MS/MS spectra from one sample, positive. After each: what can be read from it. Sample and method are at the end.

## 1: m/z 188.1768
72.0821|0.14 <C4H10N+>; 76.0774|0.29 <C3H10NO+>; 84.0816|1.00 <C5H10N+>;
85.0267|0.05; 100.0768|0.30 <C5H10NO+ (loss of C4H12N2)>; 101.0195|0.08;
112.1130|0.06 <C7H14N+ (loss of C2H8N2O)>; 114.0675|0.07; 114.0915|0.07 <C6H12NO+ (loss of C3H10N2)>;
130.0859|0.09; 144.1396|0.06 <C8H18NO+ (loss of CH4N2)>
Annotation?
[M+H]+ of C9H21N3O; a weak lead is N1-Acetylspermidine, CC(=O)NCCCNCCCCN or something close to it. Class: Carboximidic acids and derivatives. RT = 0.2 min.
Chance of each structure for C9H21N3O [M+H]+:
N1-Acetylspermidine, CC(=O)NCCCNCCCCN: 48%
5-amino-N-(4-aminobutyl)pentanamide, NCCCCNC(=O)CCCCN: 4%
other: 48%

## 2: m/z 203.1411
70.0659|0.05 <C4H8N+>; 72.0465|0.07; 84.0821|0.14 <C5H10N+>;
85.0294|0.82 <C4H5O2+>; 87.0453|0.04 <C4H7O2+>; 98.0601|0.22 <C5H8NO+>;
98.0969|0.08 <C6H12N+>; 100.0770|1.00 <C5H10NO+>; 102.0937|0.09;
116.0714|0.07 <C5H10NO2+ (loss of C4H9NO)>; 126.0927|0.31 <C7H12NO+ (loss of C2H7NO2)>; 143.1217|0.05;
144.1033|0.14 <C7H14NO2+ (loss of C2H5NO)>; 158.1286|0.06; 186.1134|0.05 <C9H16NO3+ (loss of NH3)>;
203.1407|0.05 <C9H19N2O3+ (precursor)>
Which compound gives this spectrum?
Ion formula probably C9H19N2O3+. RT = 0.3 min

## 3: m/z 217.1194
70.0661|1.00 <C4H8N+>; 71.0500|0.09 <C4H7O+>; 72.0817|0.09 <C4H10N+>;
84.0467|0.19; 84.0823|0.06 <C5H10N+>; 85.0295|0.21 <C4H5O2+>;
91.0550|0.08 <C7H7+>; 93.0723|0.06; 95.0842|0.05;
98.0661|0.12; 105.0696|0.07 <C8H9+>; 109.1018|0.07 <C8H13+>;
112.0766|0.48 <C6H10NO+>; 113.0740|0.06; 115.0871|0.26 <C5H11N2O+>;
116.0715|0.28 <C5H10NO2+>; 117.0696|0.05; 119.0520|0.06;
121.0661|0.05 <C8H9O+ (loss of CH8N2O3)>; 123.0545|0.06; 123.0796|0.08;
130.0652|0.14; 132.0459|0.11 <C8H6NO+ (loss of CH11NO3)>; 133.0720|0.05;
136.0735|0.05; 137.0683|0.05; 157.0770|0.12;
158.0613|0.15; 158.0807|0.08; 159.1219|0.06;
175.1074|0.10
Which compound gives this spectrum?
[M+H]+ of C9H16N2O4; a weak lead is 2,5-Bis(acetylamino)pentanoic acid, CC(=O)NCCCC(NC(C)=O)C(=O)O or something close to it. Class: Carboxylic acids and derivatives. RT = 0.4 min.
Chance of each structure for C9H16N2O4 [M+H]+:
2,5-Bis(acetylamino)pentanoic acid, CC(=O)NCCCC(NC(C)=O)C(=O)O: 46%
other: 54%

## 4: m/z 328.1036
110.0610|0.27 <C6H8NO+>; 113.0244|0.05 <C5H5O3+>; 136.0394|0.04 <C7H6NO2+>;
141.0184|0.05 <C6H5O4+>; 152.0715|1.00 <C8H10NO2+>; 153.0743|0.11;
194.1043|0.80; 195.1070|0.04
Identity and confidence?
[M+H]+ of C14H17NO8; probably Acetaminophen glucuronide, CC(=O)Nc1ccc(OC2OC(C(=O)O)C(O)C(O)C2O)cc1 or a near isomer. Class: Organooxygen compounds. RT = 0.5 min.
Chance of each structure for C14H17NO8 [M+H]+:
Acetaminophen glucuronide, CC(=O)Nc1ccc(OC2OC(C(=O)O)C(O)C(O)C2O)cc1: 72%
CC(=O)Nc1ccc(OC(=O)C2OC(O)C(O)C(O)C2O)cc1: 4%
CC(=O)Nc1ccccc1OC1OC(C(=O)O)C(O)C(O)C1O: 4%
other: 20%

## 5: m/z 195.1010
103.0561|0.05 <C8H7+ (loss of C3H8O3)>; 107.0499|0.28 <C7H7O+ (loss of C4H8O2)>; 121.0298|1.00 <C7H5O2+ (loss of C4H10O)>;
122.0330|0.06; 135.0448|0.32 <C8H7O2+ (loss of C3H8O)>; 168.0871|0.04;
181.0606|0.05
What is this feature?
Ion C11H15O3+, likely [M+H]+ of C11H14O3; structure open. RT = 0.7 min.
Chance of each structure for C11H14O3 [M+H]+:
Isobutyl salicylate, CC(C)COC(=O)c1ccccc1O: 14%
Butyl salicylate, CCCCOC(=O)c1ccccc1O: 5%
other: 81%

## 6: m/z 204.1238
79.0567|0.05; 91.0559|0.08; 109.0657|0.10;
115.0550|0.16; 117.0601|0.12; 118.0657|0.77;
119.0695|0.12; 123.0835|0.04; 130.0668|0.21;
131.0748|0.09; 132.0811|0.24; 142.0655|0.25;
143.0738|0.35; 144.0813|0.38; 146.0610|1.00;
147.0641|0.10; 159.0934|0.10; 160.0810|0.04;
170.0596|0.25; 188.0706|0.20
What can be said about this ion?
Ion formula probably C9H18NO4+. This spectrum alone may not be enough to confirm it. Much of the strong signal is not assigned to this ion. RT = 0.9 min

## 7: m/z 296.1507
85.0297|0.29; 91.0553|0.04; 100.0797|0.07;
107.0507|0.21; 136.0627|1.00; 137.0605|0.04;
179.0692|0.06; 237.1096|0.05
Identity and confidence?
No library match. Formula candidates: C15H22NO5+ (score 0.76, explains 70%). If C15H22NO5+: fragment formulas: 136.0627 C4H10NO4+, 107.0507 C7H7O+, 91.0553 C7H7+, 85.0297 C4H5O2+. RT = 1.1 min

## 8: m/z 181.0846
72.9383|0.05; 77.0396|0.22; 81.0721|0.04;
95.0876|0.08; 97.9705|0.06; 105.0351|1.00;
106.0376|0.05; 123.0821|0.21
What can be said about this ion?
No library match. Formula: undetermined. Low-mass fragments fit 95.0876 C7H11+. RT = 1.8 min

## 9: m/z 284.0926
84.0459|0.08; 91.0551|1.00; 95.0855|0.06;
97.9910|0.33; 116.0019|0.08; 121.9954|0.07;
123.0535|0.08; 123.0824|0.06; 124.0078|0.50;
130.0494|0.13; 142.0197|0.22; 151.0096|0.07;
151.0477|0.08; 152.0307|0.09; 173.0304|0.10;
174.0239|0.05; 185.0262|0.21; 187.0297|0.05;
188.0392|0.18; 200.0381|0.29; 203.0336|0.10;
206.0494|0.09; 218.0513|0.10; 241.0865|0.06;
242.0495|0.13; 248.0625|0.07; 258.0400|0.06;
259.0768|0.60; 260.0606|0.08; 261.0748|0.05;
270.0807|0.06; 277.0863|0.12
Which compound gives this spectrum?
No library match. Formula: undetermined. Low-mass fragments fit 91.0551 C7H7+, 84.0459 C4H6NO+. RT = 2.0 min

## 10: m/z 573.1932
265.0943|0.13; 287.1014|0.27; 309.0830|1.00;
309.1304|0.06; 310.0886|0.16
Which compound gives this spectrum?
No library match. Formula candidates: C24H33N2O14+ (score 0.21, explains 97%). RT = 2.0 min

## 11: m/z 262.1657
81.0732|0.05; 84.0455|0.60; 91.0558|0.51 <C7H7+>;
95.0879|0.06; 109.0642|0.10 <C7H9O+>; 111.0452|0.07 <C6H7O2+>;
121.0659|0.08 <C8H9O+>; 122.1045|0.05; 123.0810|0.26;
129.0670|0.06; 130.0505|1.00; 137.0973|0.07 <C9H13O+>;
147.0804|0.06 <C10H11O+>; 169.0847|0.12
Which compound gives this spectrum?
Ion formula probably C12H24NO5+. This spectrum alone may not be enough to confirm it. RT = 2.2 min

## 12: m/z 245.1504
83.0616|0.08 <C4H7N2+>; 84.0458|0.70 <C4H6NO+>; 85.0493|0.05;
101.0711|0.08 <C4H9N2O+>; 102.0565|0.04 <C4H8NO2+>; 109.0666|0.06 <C7H9O+>;
109.1013|0.04 <C8H13+>; 116.1078|0.12 <C6H14NO+>; 119.0863|0.05 <C9H11+>;
123.0821|0.04; 129.0677|0.15 <C5H9N2O2+>; 130.0509|1.00 <C5H8NO3+>;
131.0536|0.10; 147.0784|0.13 <C5H11N2O3+ (loss of C6H10O)>
Annotation?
[M+H]+ of C11H20N2O4, probably hexanoylglutamine, CCCCCC(=O)NC(CCC(N)=O)C(=O)O. Class: Carboxylic acids and derivatives. RT = 3.0 min.
Chance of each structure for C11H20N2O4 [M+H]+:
hexanoylglutamine, CCCCCC(=O)NC(CCC(N)=O)C(=O)O: 77%
other: 23%

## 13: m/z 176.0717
103.0548|0.16 <C8H7+ (loss of C2H3NO2)>; 130.0661|1.00 <C9H8N+ indolylmethyl (quinolinium)>; 131.0713|0.12
Best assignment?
[M+H]+ of C10H9NO2, probably Indole-3-acetic acid, O=C(O)Cc1c[nH]c2ccccc12. Class: Indoles and derivatives. RT = 3.3 min.
Chance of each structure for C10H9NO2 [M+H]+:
Indole-3-acetic acid, O=C(O)Cc1c[nH]c2ccccc12: 75%
other: 25%

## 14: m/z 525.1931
115.0766|0.04 <C6H11O2+>; 204.0851|0.07; 209.0803|0.05;
216.0885|0.92; 217.0919|0.07; 220.0354|0.06;
230.1087|0.05; 240.0894|0.24; 246.0974|0.12;
251.1319|0.05; 265.1070|0.07; 267.1208|0.20;
268.0892|0.07; 272.1195|0.06 <C18H14N3+>; 281.1030|0.05;
300.1098|1.00; 301.1104|0.11; 302.1170|0.06;
315.1220|0.10; 333.1281|0.09; 343.1158|0.08;
361.1245|0.16 <C14H21N2O9+>; 362.1349|0.06; 375.1452|0.07;
393.1527|0.69; 394.1552|0.12
Which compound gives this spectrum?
[M+H]+ of C21H28N6O10; best candidate, uncertain: COC(=O)NC(C(=O)OC)C(O)Cc1c(C)nc2n(C)c3c(ncn3C3OC(CO)C(O)C3O)c(=O)n12. RT = 3.3 min.
Chance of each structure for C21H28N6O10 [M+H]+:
COC(=O)NC(C(=O)OC)C(O)Cc1c(C)nc2n(C)c3c(ncn3C3OC(CO)C(O)C3O)c(=O)n12: 57%
other: 43%

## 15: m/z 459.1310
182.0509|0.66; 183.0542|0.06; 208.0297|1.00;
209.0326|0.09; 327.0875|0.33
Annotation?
[M+H]+ of C16H22N6O8S, probably CSc1nc(NC(=O)NC(C(=O)O)C(C)O)c2ncn(C3OC(CO)C(O)C3O)c2n1. Class: Purine nucleosides. RT = 3.3 min.
Chance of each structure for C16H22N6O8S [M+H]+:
CSc1nc(NC(=O)NC(C(=O)O)C(C)O)c2ncn(C3OC(CO)C(O)C3O)c2n1: 74%
other: 26%

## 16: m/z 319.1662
85.0295|0.28 <C4H5O2+>; 130.0663|1.00 <C9H8N+>; 131.0691|0.07;
144.1024|0.07 <C7H14NO2+>; 176.0722|0.16 <C10H10NO2+>; 260.0928|0.04 <C14H14NO4+ (loss of C3H9N)>;
319.1672|0.13 <C17H23N2O4+ (precursor)>
What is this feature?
[M+H]+ of C17H22N2O4; best candidate, uncertain: C[N+](C)(C)CC(CC(=O)[O-])OC(=O)Cc1c[nH]c2ccccc12. Class: Indoles and derivatives. RT = 3.4 min.
Chance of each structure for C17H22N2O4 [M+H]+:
C[N+](C)(C)CC(CC(=O)[O-])OC(=O)Cc1c[nH]c2ccccc12: 64%
other: 36%

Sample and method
The study covers: Homo sapiens, Vigna unguiculata
Mass spectrometer: maXis
This injection: extract: methanol
Data set: legume consumption untargeted MS data
